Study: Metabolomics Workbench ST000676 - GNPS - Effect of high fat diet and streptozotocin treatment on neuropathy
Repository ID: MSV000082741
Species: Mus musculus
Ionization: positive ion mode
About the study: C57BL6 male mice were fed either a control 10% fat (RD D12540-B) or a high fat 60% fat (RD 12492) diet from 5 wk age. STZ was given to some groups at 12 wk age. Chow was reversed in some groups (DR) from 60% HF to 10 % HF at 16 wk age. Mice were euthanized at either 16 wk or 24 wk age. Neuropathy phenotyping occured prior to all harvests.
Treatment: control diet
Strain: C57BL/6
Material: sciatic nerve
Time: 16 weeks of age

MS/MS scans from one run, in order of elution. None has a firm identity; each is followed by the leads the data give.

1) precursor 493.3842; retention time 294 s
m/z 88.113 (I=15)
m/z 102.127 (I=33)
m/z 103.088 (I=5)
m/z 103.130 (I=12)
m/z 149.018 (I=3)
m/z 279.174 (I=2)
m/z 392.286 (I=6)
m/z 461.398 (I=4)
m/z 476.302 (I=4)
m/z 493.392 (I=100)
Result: Fragments with one fitting formula: 102.127 C6H16N+, 88.113 C5H14N+. No confident formula. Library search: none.

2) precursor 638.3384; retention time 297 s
m/z 271.205 (I=1)
m/z 279.114 (I=1)
m/z 335.175 (I=2)
m/z 453.122 (I=3)
m/z 509.186 (I=12) (C25H35O7P2+)
m/z 535.240 (I=2)
m/z 565.249 (I=19) (C29H43O7P2+)
m/z 591.302 (I=2)
m/z 621.311 (I=100) (C33H51O7P2+)
m/z 638.338 (I=17) (precursor)
Result: Ion formula probably C33H54NO7P2+. Estimated probability 0.59.
Structure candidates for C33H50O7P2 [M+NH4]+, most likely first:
- CC(C)(C)c1ccc(OP2OCC3(CO2)COP(=O)(Oc2ccc(C(C)(C)C)cc2C(C)(C)C)OC3)c(C(C)(C)C)c1, p=0.39
- not listed, p=0.61

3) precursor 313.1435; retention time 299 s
m/z 65.044 (I=3)
m/z 81.075 (I=3)
m/z 91.055 (I=67) (C7H7+)
m/z 149.023 (I=100) (C8H5O3+)
m/z 164.947 (I=2)
m/z 164.959 (I=5)
m/z 205.088 (I=26)
m/z 239.069 (I=9) (C15H11O3+)
m/z 296.193 (I=6)
m/z 313.144 (I=39) (precursor)
Result: [M+H]+ of C19H20O4; probably Benzyl butyl phthalate, CCCCOC(=O)c1ccccc1C(=O)OCc1ccccc1 or a near isomer. Class: Benzene and substituted derivatives. Estimated probability 0.72.
Structure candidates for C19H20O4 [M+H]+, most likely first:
- Benzyl butyl phthalate, CCCCOC(=O)c1ccccc1C(=O)OCc1ccccc1, p=0.72
- not listed, p=0.28

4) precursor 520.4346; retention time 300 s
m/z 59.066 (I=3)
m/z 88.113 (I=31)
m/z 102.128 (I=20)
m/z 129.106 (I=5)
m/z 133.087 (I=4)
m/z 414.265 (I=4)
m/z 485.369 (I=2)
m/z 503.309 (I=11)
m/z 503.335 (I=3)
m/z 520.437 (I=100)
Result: Fragments with one fitting formula: 102.128 C6H16N+, 88.113 C5H14N+. No confident formula. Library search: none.

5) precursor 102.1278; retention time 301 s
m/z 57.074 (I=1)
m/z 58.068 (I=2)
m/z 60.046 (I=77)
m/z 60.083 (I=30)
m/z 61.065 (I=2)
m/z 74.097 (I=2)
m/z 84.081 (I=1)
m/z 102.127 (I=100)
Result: Ion formula probably C6H16N+.

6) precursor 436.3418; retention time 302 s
m/z 149.023 (I=47) (C8H5O3+)
m/z 167.034 (I=8) (C8H7O4+)
m/z 261.149 (I=3)
m/z 275.158 (I=3)
m/z 279.160 (I=8) (C16H23O4+)
m/z 377.129 (I=3)
m/z 383.372 (I=3)
m/z 391.286 (I=56)
m/z 419.315 (I=9) (C26H43O4+)
m/z 436.344 (I=100) (precursor)
Result: The ion is C26H46NO4+. A better scan would help confirm this. Estimated probability 0.93.
Structure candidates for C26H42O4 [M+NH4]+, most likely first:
- Diisononyl phthalate, CC(C)CCCCCCOC(=O)c1ccccc1C(=O)OCCCCCCC(C)C, p=0.26
- Dinonyl phthalate, CCCCCCCCCOC(=O)c1ccccc1C(=O)OCCCCCCCCC, p=0.06
- Octyl decyl phthalate, CCCCCCCCCCOC(=O)c1ccccc1C(=O)OCCCCCCCC, p=0.05
- 2-(11-methylheptadecoxycarbonyl)benzoic acid, CCCCCCC(C)CCCCCCCCCCOC(=O)c1ccccc1C(=O)O, p=0.03
- not listed, p=0.60

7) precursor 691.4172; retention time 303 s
m/z 301.142 (I=29)
m/z 413.266 (I=100) (C24H38NaO4+)
m/z 413.343 (I=1)
m/z 576.523 (I=1)
m/z 691.415 (I=46) (precursor)
Result: Ion formula probably C40H60NaO8+. Estimated probability 0.59.

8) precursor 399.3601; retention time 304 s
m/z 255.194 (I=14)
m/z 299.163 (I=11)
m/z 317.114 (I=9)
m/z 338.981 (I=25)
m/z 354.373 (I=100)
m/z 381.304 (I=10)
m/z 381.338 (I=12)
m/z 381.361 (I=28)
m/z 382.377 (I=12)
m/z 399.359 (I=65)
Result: Ion formula probably C28H47O+. A better scan would help confirm this.

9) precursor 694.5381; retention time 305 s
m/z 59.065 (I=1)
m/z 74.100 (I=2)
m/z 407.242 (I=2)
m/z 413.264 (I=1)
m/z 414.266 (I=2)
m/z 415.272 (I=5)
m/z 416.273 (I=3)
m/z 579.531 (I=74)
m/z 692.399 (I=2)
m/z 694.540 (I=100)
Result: The ion is C37H77NO8P+. A better scan would help confirm this.

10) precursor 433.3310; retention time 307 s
m/z 57.073 (I=4)
m/z 71.087 (I=11)
m/z 85.102 (I=11)
m/z 127.148 (I=7) (C9H19+)
m/z 141.163 (I=7) (C10H21+)
m/z 149.023 (I=28) (C8H5O3+)
m/z 275.164 (I=8) (C17H23O3+)
m/z 289.180 (I=7) (C18H25O3+)
m/z 307.188 (I=4)
m/z 433.331 (I=100) (precursor)
Result: Ion C27H45O4+, likely [M+H]+ of C27H44O4; structure open. Class: Benzene and substituted derivatives. A better scan would help confirm this. Estimated probability 0.92.
Structure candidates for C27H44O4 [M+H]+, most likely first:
- 2-O-decyl 1-O-nonyl benzene-1,2-dicarboxylate, CCCCCCCCCCOC(=O)c1ccccc1C(=O)OCCCCCCCCC, p=0.13
- not listed, p=0.87

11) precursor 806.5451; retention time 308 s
m/z 184.071 (I=2)
m/z 262.254 (I=10) (C18H32N+)
m/z 528.513 (I=6) (C36H66NO+)
m/z 546.523 (I=18) (C36H68NO2+)
m/z 564.537 (I=4)
m/z 621.488 (I=3)
m/z 708.577 (I=100) (C42H78NO7+)
m/z 726.585 (I=27) (C42H80NO8+)
m/z 788.549 (I=4)
m/z 806.547 (I=68) (precursor)
Result: A weak lead: SHexCer 36:2;O2, C42H79NO11S, [M+H]+. Estimated probability 0.53.

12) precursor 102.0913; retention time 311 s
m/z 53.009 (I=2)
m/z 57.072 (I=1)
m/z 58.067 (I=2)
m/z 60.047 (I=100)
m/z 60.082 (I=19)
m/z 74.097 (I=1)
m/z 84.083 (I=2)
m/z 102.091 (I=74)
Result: Ion formula probably C5H12NO+.

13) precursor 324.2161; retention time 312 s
m/z 86.098 (I=2)
m/z 149.022 (I=57) (C8H5O3+)
m/z 201.044 (I=1)
m/z 205.088 (I=26)
m/z 278.273 (I=1)
m/z 279.121 (I=1)
m/z 279.160 (I=60) (C16H23O4+)
m/z 289.169 (I=2)
m/z 307.238 (I=1)
m/z 324.217 (I=100) (precursor)
Result: The ion is C18H30NO4+. A better scan would help confirm this. Estimated probability 0.93.

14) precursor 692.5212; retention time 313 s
m/z 301.141 (I=33) (C11H26O7P+)
m/z 302.142 (I=27)
m/z 313.272 (I=5) (C19H37O3+)
m/z 413.266 (I=74) (C19H42O7P+)
m/z 414.271 (I=100)
m/z 495.459 (I=3)
m/z 549.468 (I=6)
m/z 577.521 (I=38)
m/z 675.489 (I=4)
m/z 692.525 (I=43) (precursor)
Result: Ion formula probably C37H75NO8P+. Class: Glycerophospholipids. Estimated probability 0.82.

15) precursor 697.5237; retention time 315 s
m/z 514.461 (I=12)
m/z 638.452 (I=26) (C34H66NNaO6P+)
m/z 697.527 (I=100) (precursor)
Result: Ion formula probably C37H75N2NaO6P+. A better scan would help confirm this. Estimated probability 0.73.

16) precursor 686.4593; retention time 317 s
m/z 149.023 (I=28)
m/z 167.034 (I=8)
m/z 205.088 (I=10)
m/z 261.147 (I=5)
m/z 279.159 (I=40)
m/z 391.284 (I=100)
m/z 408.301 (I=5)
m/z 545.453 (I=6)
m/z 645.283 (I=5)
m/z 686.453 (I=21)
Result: Tentative formulas, best first: C40H64NO8+ 0.09. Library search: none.

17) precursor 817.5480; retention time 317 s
m/z 217.158 (I=14) (C15H21O+)
m/z 219.174 (I=61) (C15H23O+)
m/z 260.165 (I=4) (C16H22NO2+)
m/z 346.177 (I=15)
m/z 564.345 (I=63) (C33H46N3O5+)
m/z 632.333 (I=20) (C36H46N3O7+)
m/z 688.396 (I=27) (C40H54N3O7+)
m/z 744.456 (I=17) (C44H62N3O7+)
m/z 782.512 (I=33) (C48H68N3O6+)
m/z 817.548 (I=100) (precursor)
Result: Ion C48H73N4O7+, likely [M+NH4]+ of C48H69N3O7; structure open. Class: Benzene and substituted derivatives. Estimated probability 0.74.
Structure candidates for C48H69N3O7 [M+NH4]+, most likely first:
- CC(C)(C)c1cc(Cn2c(=O)n(Cc3cc(C(C)(C)C)c(O)c(C(C)(C)C)c3)c(=O)n(C(O)c3cc(C(C)(C)C)c(O)c(C(C)(C)C)c3)c2=O)cc(C(C)(C)C)c1O (in silico), p=0.12
- CC(C)(C)c1cc(Cn2c(=O)n(Cc3cc(C(C)(C)C)c(O)c(C(C)(C)C)c3)c(=O)n(Cc3cc(C(C)(C)C)c(O)c(C(C)(C)CO)c3)c2=O)cc(C(C)(C)C)c1O (in silico), p=0.04
- not listed, p=0.84

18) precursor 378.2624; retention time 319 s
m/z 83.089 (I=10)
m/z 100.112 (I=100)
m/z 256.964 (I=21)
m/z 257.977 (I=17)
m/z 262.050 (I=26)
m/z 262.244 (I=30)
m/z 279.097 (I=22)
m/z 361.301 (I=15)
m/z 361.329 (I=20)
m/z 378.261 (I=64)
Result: Ion formula probably C22H36NO4+. A better scan would help confirm this.

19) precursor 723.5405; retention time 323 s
m/z 540.476 (I=15)
m/z 664.469 (I=24) (C36H68NNaO6P+)
m/z 723.542 (I=100) (precursor)
Result: A weak lead: SM 34:2;O2, C39H77N2O6P, [M+Na]+. Estimated probability 0.56.

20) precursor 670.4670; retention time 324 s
m/z 119.086 (I=22) (C9H11+)
m/z 385.296 (I=3)
m/z 519.368 (I=6) (C31H51O6+)
m/z 533.351 (I=3)
m/z 653.443 (I=100) (C40H61O7+)
m/z 670.469 (I=48) (precursor)
Result: Ion C40H64NO7+, likely [M+NH4]+ of C40H60O7; structure open. Estimated probability 0.79.
Structure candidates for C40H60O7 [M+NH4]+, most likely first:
- CCCCCCCCCCCCCCCCCC(=O)OCC(O)C1OC(c2ccc(C)cc2)OC2COC(c3ccc(C)cc3)OC21, p=0.30
- CCCCCCCCCCCCCCCCCC(=O)OCC(O)C1OC(c2ccc(C)c(C)c2)OC2COC(c3ccccc3)OC21 (in silico), p=0.03
- CCCCCCCCCCCCCCCC(=O)OCC(O)C1OC(c2ccc(CC)cc2)OC2COC(c3ccc(CC)cc3)OC21 (in silico), p=0.03
- not listed, p=0.64

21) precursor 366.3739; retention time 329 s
m/z 88.076 (I=1)
m/z 88.113 (I=100) (C5H14N+)
m/z 279.097 (I=2)
m/z 349.347 (I=2)
m/z 366.372 (I=14) (precursor)
Result: [M+H]+ of C24H47NO; a weak lead is N-pentylnonadec-9-enamide, CCCCCCCCCC=CCCCCCCCC(=O)NCCCCC or something close to it. Estimated probability 0.51.
Structure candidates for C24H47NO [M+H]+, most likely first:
- N-pentylnonadec-9-enamide, CCCCCCCCCC=CCCCCCCCC(=O)NCCCCC, p=0.16
- not listed, p=0.84

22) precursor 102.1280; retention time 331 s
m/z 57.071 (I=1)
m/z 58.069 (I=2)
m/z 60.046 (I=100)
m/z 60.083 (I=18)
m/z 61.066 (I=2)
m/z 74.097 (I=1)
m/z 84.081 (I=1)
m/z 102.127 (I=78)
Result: Ion formula probably C6H16N+. Some main peaks are unassigned, so the spectrum may be mixed.

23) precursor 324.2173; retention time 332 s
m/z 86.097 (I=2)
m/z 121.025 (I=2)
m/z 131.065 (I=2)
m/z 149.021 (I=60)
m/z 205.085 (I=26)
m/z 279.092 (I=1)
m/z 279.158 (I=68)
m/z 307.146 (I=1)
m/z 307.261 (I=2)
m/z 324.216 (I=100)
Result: Ion formula probably C18H30NO4+. A better scan would help confirm this.

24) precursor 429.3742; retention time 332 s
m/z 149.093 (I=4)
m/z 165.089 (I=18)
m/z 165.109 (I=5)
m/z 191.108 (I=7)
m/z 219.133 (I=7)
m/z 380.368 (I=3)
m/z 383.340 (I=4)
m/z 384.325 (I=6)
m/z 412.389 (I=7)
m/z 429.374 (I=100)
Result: The ion is C29H49O2+. A better scan would help confirm this.

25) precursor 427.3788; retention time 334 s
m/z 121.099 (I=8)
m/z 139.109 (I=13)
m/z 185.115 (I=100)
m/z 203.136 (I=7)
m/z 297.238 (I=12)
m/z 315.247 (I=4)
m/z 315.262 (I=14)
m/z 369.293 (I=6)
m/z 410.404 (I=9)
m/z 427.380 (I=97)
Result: The ion is C26H51O4+. A better scan would help confirm this.

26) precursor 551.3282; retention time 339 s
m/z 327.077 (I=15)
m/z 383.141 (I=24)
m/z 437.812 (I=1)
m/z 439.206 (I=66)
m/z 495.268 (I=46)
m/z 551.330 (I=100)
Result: The ion is C34H48O4P+. A better scan would help confirm this.

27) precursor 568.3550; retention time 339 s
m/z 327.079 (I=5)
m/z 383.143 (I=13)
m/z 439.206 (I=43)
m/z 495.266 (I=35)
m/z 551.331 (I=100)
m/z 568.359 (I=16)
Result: Ion formula probably C34H51NO4P+. Another ion of the same compound would help confirm this.

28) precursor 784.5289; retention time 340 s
m/z 184.074 (I=2)
m/z 203.140 (I=2)
m/z 219.174 (I=99) (C15H23O+)
m/z 560.289 (I=2)
m/z 599.497 (I=12)
m/z 601.498 (I=1)
m/z 643.469 (I=3)
m/z 726.509 (I=1)
m/z 728.452 (I=4)
m/z 784.522 (I=100) (precursor)
Result: Ion C48H70N3O6+, likely [M+H]+ of C48H69N3O6; structure open. Estimated probability 0.73.
Structure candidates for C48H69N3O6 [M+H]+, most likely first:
- Irganox 3114, CC(C)(C)c1cc(Cn2c(=O)n(Cc3cc(C(C)(C)C)c(O)c(C(C)(C)C)c3)c(=O)n(Cc3cc(C(C)(C)C)c(O)c(C(C)(C)C)c3)c2=O)cc(C(C)(C)C)c1O, p=0.30
- not listed, p=0.70

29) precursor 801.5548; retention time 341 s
m/z 203.143 (I=7) (C14H19O+)
m/z 219.174 (I=100) (C15H23O+)
m/z 220.145 (I=3)
m/z 566.359 (I=3)
m/z 616.339 (I=2)
m/z 672.402 (I=3)
m/z 728.465 (I=12) (C44H62N3O6+)
m/z 784.526 (I=46) (C48H70N3O6+)
m/z 798.994 (I=4)
m/z 801.553 (I=64) (precursor)
Result: Tentatively Irganox 3114, CC(C)(C)c1cc(Cn2c(=O)n(Cc3cc(C(C)(C)C)c(O)c(C(C)(C)C)c3)c(=O)n(Cc3cc(C(C)(C)C)c(O)c(C(C)(C)C)c3)c2=O)cc(C(C)(C)C)c1O (C48H69N3O6, [M+NH4]+). Class: Benzene and substituted derivatives. Estimated probability 0.66.
Structure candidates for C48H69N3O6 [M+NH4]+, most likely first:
- Irganox 3114, CC(C)(C)c1cc(Cn2c(=O)n(Cc3cc(C(C)(C)C)c(O)c(C(C)(C)C)c3)c(=O)n(Cc3cc(C(C)(C)C)c(O)c(C(C)(C)C)c3)c2=O)cc(C(C)(C)C)c1O, p=0.66
- not listed, p=0.34

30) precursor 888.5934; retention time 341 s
m/z 585.347 (I=1)
m/z 610.324 (I=1)
m/z 611.541 (I=100) (C41H71O3+)
m/z 628.538 (I=3)
m/z 703.560 (I=5) (C40H80O7P+)
m/z 806.506 (I=20) (C45H75O10P+•)
m/z 847.455 (I=1)
m/z 871.571 (I=48) (C47H84O12P+)
m/z 888.590 (I=51) (precursor)
Result: Ion C47H87NO12P+, likely [M+NH4]+ of C47H83O12P; structure open. Class: Glycerophospholipids. Estimated probability 0.82.

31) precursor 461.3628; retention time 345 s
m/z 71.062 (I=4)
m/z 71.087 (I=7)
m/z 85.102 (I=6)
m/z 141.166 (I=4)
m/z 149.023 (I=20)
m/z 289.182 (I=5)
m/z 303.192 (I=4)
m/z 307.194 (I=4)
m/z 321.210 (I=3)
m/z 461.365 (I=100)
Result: The ion is C29H49O4+. A better scan would help confirm this.

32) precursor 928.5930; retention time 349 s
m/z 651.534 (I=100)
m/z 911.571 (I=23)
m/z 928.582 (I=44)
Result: A weak lead: PI 40:6, C49H83O13P, [M+NH4]+. Estimated probability 0.58.

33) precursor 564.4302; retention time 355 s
m/z 102.986 (I=2)
m/z 120.995 (I=15) (C3H5O3S+)
m/z 193.015 (I=12)
m/z 211.026 (I=6)
m/z 289.182 (I=16) (C15H29O3S+)
m/z 361.205 (I=10)
m/z 379.214 (I=13) (C18H35O6S+)
m/z 547.320 (I=1)
m/z 547.404 (I=74) (C30H59O6S+)
m/z 564.428 (I=100) (precursor)
Result: [M+NH4]+ of C30H58O6S; a weak lead is Propanoic acid, 3,3'-sulfonylbis-, didodecyl ester, CCCCCCCCCCCCOC(=O)CCS(=O)(=O)CCC(=O)OCCCCCCCCCCCC or something close to it. Estimated probability 0.61.
Structure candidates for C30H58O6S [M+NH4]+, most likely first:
- Propanoic acid, 3,3'-sulfonylbis-, didodecyl ester, CCCCCCCCCCCCOC(=O)CCS(=O)(=O)CCC(=O)OCCCCCCCCCCCC, p=0.61
- not listed, p=0.39

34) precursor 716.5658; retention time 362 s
m/z 184.072 (I=12) (C9H12O4+•)
m/z 236.238 (I=7) (C16H30N+)
m/z 264.267 (I=6) (C18H34N+)
m/z 506.493 (I=5) (C33H64NO2+)
m/z 518.492 (I=24) (C34H64NO2+)
m/z 536.505 (I=31) (C34H66NO3+)
m/z 573.490 (I=8)
m/z 574.490 (I=13)
m/z 575.496 (I=100)
m/z 698.558 (I=96) (C40H76NO8+)
Result: The ion is C40H78NO9+. Class: Sphingolipids. Estimated probability 0.91.
